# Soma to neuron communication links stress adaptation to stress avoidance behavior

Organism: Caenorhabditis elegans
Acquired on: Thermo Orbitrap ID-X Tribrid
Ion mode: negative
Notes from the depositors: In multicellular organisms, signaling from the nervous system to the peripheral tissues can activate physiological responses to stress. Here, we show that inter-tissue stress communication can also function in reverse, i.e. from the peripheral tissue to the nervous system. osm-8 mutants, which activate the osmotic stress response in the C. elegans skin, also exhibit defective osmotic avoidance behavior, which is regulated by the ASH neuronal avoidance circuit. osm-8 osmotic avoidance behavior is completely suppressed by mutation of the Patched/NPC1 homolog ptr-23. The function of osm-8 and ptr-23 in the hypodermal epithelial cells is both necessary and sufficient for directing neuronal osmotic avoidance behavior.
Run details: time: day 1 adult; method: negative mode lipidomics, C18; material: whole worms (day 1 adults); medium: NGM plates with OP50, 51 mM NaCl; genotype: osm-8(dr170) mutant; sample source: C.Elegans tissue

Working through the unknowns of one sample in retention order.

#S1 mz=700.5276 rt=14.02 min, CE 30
251.2012 | 100 C16H27O2- / 466.3293 | 14 C23H49NO6P- / 483.2208 | 5 / 700.5302 | 8 precursor
What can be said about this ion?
Likely the lipid PE O-34:2 (C39H76NO7P, [M-H]-). Confidence 0.72.

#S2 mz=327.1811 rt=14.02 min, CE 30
59.0139 | 100 C2H3O2- / 106.9954 | 34 / 113.0609 | 57 C6H9O2- / 142.8940 | 35 / 156.9431 | 40 / 163.7984 | 34
Annotation?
Best ion formula, uncertain: C17H27O6-. Confidence 0.62. The spectrum may be mixed.

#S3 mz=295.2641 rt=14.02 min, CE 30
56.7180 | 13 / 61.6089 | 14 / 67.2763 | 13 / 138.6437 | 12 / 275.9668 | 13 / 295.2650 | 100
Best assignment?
The ion is C19H35O2-. May be an in-source fragment. The spectrum may be mixed.

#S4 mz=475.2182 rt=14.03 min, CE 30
59.0139 | 100 C2H3O2- / 87.0087 | 40 C3H3O3- / 97.0657 | 32 C6H9O- / 112.9657 | 28 / 329.2169 | 26
Which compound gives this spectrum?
Best ion formula, uncertain: C22H35O11-. This ion alone may not settle the call. Confidence 0.85. The spectrum may be mixed.

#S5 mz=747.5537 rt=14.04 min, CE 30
147.1746 | 16 / 257.2291 | 21 / 267.2333 | 100 C17H31O2- / 301.2181 | 53 C20H29O2- / 321.9357 | 15 / 747.5566 | 29 precursor
Which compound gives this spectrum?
Best ion formula, uncertain: C41H80O9P-.

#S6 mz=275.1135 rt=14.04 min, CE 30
59.0140 | 100 C2H3O2- / 87.0093 | 49 C3H3O3- / 143.0713 | 54 C7H11O3- / 234.7934 | 31
Best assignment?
Best ion formula, uncertain: C12H19O7-. Confidence 0.57. The spectrum may be mixed.

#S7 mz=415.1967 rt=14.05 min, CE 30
59.0138 | 100 C2H3O2- / 71.9648 | 13 / 87.0089 | 34 C3H3O3- / 115.1296 | 12 / 122.0356 | 13 / 157.9898 | 15 / 177.1174 | 13 / 192.9045 | 15
Identity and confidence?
Best ion formula, uncertain: C20H31O9-. A better scan would help confirm this. Confidence 0.86. The spectrum may be mixed.

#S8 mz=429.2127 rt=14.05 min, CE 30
59.0139 | 100 C2H3O2- / 86.0057 | 21 / 87.0088 | 22 C3H3O3- / 114.9199 | 19 / 134.1302 | 18 / 300.8144 | 20
Annotation?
Best ion formula, uncertain: C21H33O9-. A better scan would help confirm this. Confidence 0.83. The spectrum may be mixed.
